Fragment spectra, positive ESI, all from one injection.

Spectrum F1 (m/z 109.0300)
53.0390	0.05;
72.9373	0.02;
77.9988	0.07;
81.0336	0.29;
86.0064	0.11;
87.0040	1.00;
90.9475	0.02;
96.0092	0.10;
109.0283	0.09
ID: Ion C6H5O2+, likely [M+H]+ of C6H4O2; structure open. Much of the strong signal is not assigned to this ion. RT 1.5 min.

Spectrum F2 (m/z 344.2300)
61.0111	0.10;
70.0654	0.20;
72.0810	0.37;
84.0445	0.07;
84.0810	0.10;
86.0965	0.35;
88.0393	0.07;
89.0597	0.59 C4H9O2+;
97.0284	0.05 C5H5O2+;
102.0549	0.06;
116.0706	0.20;
120.0807	1.00;
129.1022	0.15;
133.0859	0.36 C6H13O3+;
137.0457	0.05;
143.1179	0.06;
145.0317	0.20;
163.0423	0.42;
177.1112	0.08 C8H17O4+;
186.1236	0.08;
198.0750	0.10;
327.2023	0.16 C14H31O8+ (NH3 lost)
ID: Ion formula probably C14H34NO8+. RT 1.4 min.

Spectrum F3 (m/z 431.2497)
70.0654	0.25 C4H8N+;
72.0810	0.31 C4H10N+;
84.0444	0.09 C4H6NO+;
86.0964	1.00 C5H12N+;
87.1001	0.05;
89.0598	0.10 C4H9O2+;
90.0551	0.06 C3H8NO2+;
116.0707	0.05 C5H10NO2+;
129.1025	0.06 C6H13N2O+;
130.0498	0.07 C5H8NO3+;
133.0859	0.07 C6H13O3+;
143.1182	0.06 C7H15N2O+;
147.0769	0.06 C5H11N2O3+;
185.1645	0.23 C10H21N2O+;
187.0714	0.15 C7H11N2O4+;
199.1803	0.20 C11H23N2O+;
201.0870	0.31 C8H13N2O4+;
204.0978	0.13 C7H14N3O4+;
213.1593	0.11 C11H21N2O2+;
217.1183	0.20 C9H17N2O4+;
219.0987	0.05 C8H15N2O5+;
227.1750	0.07 C12H23N2O2+
ID: Ion C19H35N4O7+, likely [M+H]+ of C19H34N4O7; structure open. RT 1.4 min.

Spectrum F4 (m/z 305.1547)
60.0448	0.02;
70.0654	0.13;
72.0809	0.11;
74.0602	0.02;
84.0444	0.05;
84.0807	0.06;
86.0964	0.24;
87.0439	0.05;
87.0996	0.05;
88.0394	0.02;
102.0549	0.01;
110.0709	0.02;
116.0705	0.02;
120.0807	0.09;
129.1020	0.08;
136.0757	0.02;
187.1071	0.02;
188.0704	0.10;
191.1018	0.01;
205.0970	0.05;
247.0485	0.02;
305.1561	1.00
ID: Fragments with one fitting formula: 116.0705 C5H10NO2+, 110.0709 C5H8N3+, 102.0549 C4H8NO2+, 88.0394 C3H6NO2+, 87.0439 C4H7O2+, 86.0964 C5H12N+, 84.0807 C5H10N+, 84.0444 C4H6NO+, 74.0602 C3H8NO+, 72.0809 C4H10N+, 70.0654 C4H8N+, 60.0448 C2H6NO+. Commonly read as 86.0964 (leucine or isoleucine immonium), 84.0807 (lysine or pipecolate immonium), 84.0444 (glutamate or glutamine fragment), though other structures fit. RT 1.5 min.

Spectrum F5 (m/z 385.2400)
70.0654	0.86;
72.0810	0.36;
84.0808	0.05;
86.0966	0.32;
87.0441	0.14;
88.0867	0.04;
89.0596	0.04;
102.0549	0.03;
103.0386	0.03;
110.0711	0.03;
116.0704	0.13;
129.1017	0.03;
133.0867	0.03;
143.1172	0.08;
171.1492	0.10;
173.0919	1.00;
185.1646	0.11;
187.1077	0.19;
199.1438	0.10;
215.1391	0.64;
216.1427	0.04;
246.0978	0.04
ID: Fragments with one fitting formula: 173.0919 C7H13N2O3+, 116.0704 C5H10NO2+, 87.0441 C4H7O2+, 86.0966 C5H12N+, 72.0810 C4H10N+, 70.0654 C4H8N+. Commonly read as 86.0966 (leucine or isoleucine immonium), 70.0654 (proline immonium), though other structures fit. RT 1.3 min.

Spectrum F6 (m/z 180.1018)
72.0810	0.07 C4H10N+;
73.0286	0.33 C3H5O2+;
74.0321	0.03;
84.0808	0.09 C5H10N+ (C5H4O2 lost);
85.0284	0.05 C4H5O2+ (C6H9N lost);
86.0965	0.02;
89.0598	0.04;
111.9683	0.14;
120.0807	1.00 C8H10N+ (C2H4O2 lost);
121.0647	0.07 C8H9O+ (C2H5NO lost);
121.0841	0.05;
127.0386	0.04;
129.1026	0.03;
129.9791	0.06;
131.0494	0.03;
139.9634	0.03;
139.9815	0.02;
145.0494	0.03;
157.9743	0.04;
174.9844	0.02;
180.1022	0.04 precursor
ID: Tentatively Methyl l-phenylalaninate, COC(=O)C(N)Cc1ccccc1 (C10H13NO2, [M+H]+). RT 1.4 min.
Ranked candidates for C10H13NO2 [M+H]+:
Methyl l-phenylalaninate, COC(=O)C(N)Cc1ccccc1 0.69
something else 0.31

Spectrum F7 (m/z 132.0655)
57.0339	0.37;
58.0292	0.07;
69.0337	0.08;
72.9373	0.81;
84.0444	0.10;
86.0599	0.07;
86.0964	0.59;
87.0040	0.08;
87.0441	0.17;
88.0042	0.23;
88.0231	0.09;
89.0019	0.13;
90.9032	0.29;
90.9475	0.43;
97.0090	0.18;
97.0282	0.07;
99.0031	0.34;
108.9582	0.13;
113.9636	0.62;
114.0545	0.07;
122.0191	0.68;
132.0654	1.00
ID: Ion formula probably C5H10NO3+. Much of the strong signal is not assigned to this ion. RT 1.5 min.

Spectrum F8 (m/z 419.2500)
70.0654	0.19 C4H8N+;
72.0810	0.79 C4H10N+;
74.0603	0.10 C3H8NO+;
84.0444	0.09 C4H6NO+;
86.0965	1.00 C5H12N+;
102.0550	0.06 C4H8NO2+;
120.0809	0.10 C8H10N+;
122.0813	0.05 C4H12NO3+;
142.1225	0.04 C8H16NO+;
152.1068	0.04;
159.1126	0.17 C7H15N2O2+;
163.0421	0.04;
173.1282	0.26 C8H17N2O2+;
183.1127	0.06 C9H15N2O2+;
187.1077	0.15 C8H15N2O3+;
187.1439	0.16 C9H19N2O2+;
197.1280	0.14 C10H17N2O2+;
201.1230	0.19 C9H17N2O3+;
205.1187	0.17 C8H17N2O4+;
215.1394	0.12 C10H19N2O3+;
219.1343	0.11 C9H19N2O4+;
296.1968	0.12 C15H26N3O3+
ID: Ion formula probably C18H35N4O7+. RT 1.4 min.

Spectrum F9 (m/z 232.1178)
70.0655	0.05 C4H8N+;
72.0810	0.19 C4H10N+;
81.0337	0.11 C5H5O+;
84.0445	0.10 C4H6NO+;
84.0811	0.03;
84.9599	0.15;
86.0601	0.14 C4H8NO+;
86.0965	0.18 C5H12N+;
87.0439	0.03;
97.0283	0.03;
111.0434	0.03;
116.0706	1.00 C5H10NO2+;
158.9277	0.09;
168.0487	0.03;
170.0806	0.03;
176.9382	0.10;
200.0912	0.04;
202.1071	0.05 C9H16NO4+ (CH2O lost);
204.9333	0.14;
208.9551	0.05;
222.9438	0.05;
232.1179	0.80 precursor
ID: Ion formula probably C10H18NO5+. Class: Carboxylic acids and derivatives. RT 1.4 min.

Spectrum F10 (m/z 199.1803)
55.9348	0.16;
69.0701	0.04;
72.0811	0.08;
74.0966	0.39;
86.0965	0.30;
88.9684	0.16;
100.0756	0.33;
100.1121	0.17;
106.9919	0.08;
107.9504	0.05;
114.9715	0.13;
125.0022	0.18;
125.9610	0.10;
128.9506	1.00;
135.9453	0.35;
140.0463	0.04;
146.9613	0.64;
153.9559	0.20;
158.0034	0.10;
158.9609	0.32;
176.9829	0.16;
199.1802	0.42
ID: Ion formula probably C11H23N2O+. May be an in-source fragment. Much of the strong signal is not assigned to this ion. RT 1.5 min.

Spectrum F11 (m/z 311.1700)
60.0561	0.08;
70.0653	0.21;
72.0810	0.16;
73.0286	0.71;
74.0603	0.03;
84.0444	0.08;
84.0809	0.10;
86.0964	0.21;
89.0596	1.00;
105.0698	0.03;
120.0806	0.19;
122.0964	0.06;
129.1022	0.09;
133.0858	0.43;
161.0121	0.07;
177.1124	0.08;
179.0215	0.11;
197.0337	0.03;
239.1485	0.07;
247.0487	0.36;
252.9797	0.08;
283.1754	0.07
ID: Fragments with one fitting formula: 129.1022 C6H13N2O+, 122.0964 C8H12N+, 120.0806 C8H10N+, 89.0596 C4H9O2+, 86.0964 C5H12N+, 84.0809 C5H10N+, 84.0444 C4H6NO+, 73.0286 C3H5O2+, 72.0810 C4H10N+, 70.0653 C4H8N+. Commonly read as 120.0806 (phenylalanine immonium), 89.0596 (polyethylene glycol unit), 86.0964 (leucine or isoleucine immonium), though other structures fit. RT 1.5 min.

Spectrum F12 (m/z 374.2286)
70.0654	0.03;
72.0810	0.04 C4H10N+;
84.0445	0.02;
86.0965	1.00 C5H12N+;
87.0997	0.03;
129.1020	0.02;
148.0603	0.10 C5H10NO4+;
199.1803	0.39 C11H23N2O+;
200.1840	0.03;
227.1755	0.15 C12H23N2O2+;
261.1442	0.10 C11H21N2O5+
ID: [M+H]+ of C17H31N3O6; a weak lead is Ile-Ile-Glu, CCC(C)C(N)C(=O)NC(C(=O)NC(CCC(=O)O)C(=O)O)C(C)CC or something close to it. RT 1.5 min.
Ranked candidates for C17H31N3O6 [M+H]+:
Ile-Ile-Glu, CCC(C)C(N)C(=O)NC(C(=O)NC(CCC(=O)O)C(=O)O)C(C)CC 0.17
Leu-Leu-Glu, CC(C)CC(N)C(=O)NC(CC(C)C)C(=O)NC(CCC(=O)O)C(=O)O 0.10
Ile-Leu-Glu, CCC(C)C(N)C(=O)NC(CC(C)C)C(=O)NC(CCC(=O)O)C(=O)O 0.07
Leu-Ile-Glu, CCC(C)C(NC(=O)C(N)CC(C)C)C(=O)NC(CCC(=O)O)C(=O)O 0.05
something else 0.61

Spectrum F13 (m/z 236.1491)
58.0656	0.05 C3H8N+;
62.9821	0.19;
70.0654	0.27 C4H8N+;
72.0811	0.27 C4H10N+;
74.0601	0.07 C3H8NO+;
84.0444	0.05 C4H6NO+;
84.0807	0.23 C5H10N+;
86.0964	0.77 C5H12N+;
87.0442	0.42 C4H7O2+;
87.0998	0.06;
97.0286	0.05 C5H5O2+;
110.0709	0.05;
116.0710	0.06 C5H10NO2+;
120.0807	0.20 C8H10N+;
125.0187	0.09;
129.1020	0.29;
149.0186	1.00;
150.0221	0.20;
167.0292	0.05;
192.1021	0.06;
193.0450	0.06;
213.9222	0.23
ID: Ion formula probably C10H22NO5+. This ion alone may not settle the call. RT 1.5 min.

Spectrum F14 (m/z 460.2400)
70.0654	0.31 C4H8N+;
72.0810	0.66 C4H10N+;
73.0286	0.14 C3H5O2+;
86.0965	1.00 C5H12N+;
89.0597	0.31 C4H9O2+;
102.0548	0.09 C4H8NO2+;
129.1021	0.09 C6H13N2O+;
133.0859	0.18 C6H13O3+;
136.0759	0.09 C8H10NO+;
147.0765	0.15 C5H11N2O3+;
173.1286	0.07 C8H17N2O2+;
186.1231	0.09 C8H16N3O2+;
187.1076	0.09 C8H15N2O3+;
187.1442	0.09 C9H19N2O2+;
199.1803	0.08 C11H23N2O+;
201.1242	0.09 C9H17N2O3+;
214.1185	0.09 C9H16N3O3+;
215.1395	0.09 C10H19N2O3+;
228.1343	0.18 C10H18N3O3+;
229.1180	0.08 C10H17N2O4+;
233.1131	0.07 C9H17N2O5+;
245.1126	0.15 C10H17N2O5+
ID: Ion C19H34N5O8+, likely [M+H]+ of C19H33N5O8; structure open. A better scan would help confirm this. RT 1.4 min.

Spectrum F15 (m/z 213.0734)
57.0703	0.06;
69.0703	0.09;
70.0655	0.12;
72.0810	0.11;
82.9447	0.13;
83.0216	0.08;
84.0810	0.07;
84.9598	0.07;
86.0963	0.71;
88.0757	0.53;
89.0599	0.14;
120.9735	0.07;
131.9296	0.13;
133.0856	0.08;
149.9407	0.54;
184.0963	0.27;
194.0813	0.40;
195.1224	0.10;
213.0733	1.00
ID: Fragments with one fitting formula: 89.0599 C4H9O2+, 70.0655 C4H8N+, 69.0703 C5H9+, 57.0703 C4H9+. Commonly read as 89.0599 (polyethylene glycol unit), 70.0655 (proline immonium), though other structures fit. RT 1.4 min.

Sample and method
Source given for the study: environmental samples
Mass spectrometer: Q Exactive
Preparation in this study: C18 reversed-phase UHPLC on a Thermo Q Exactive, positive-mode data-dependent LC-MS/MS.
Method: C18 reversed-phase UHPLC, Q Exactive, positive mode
Study: EMP 500 Metabolomics
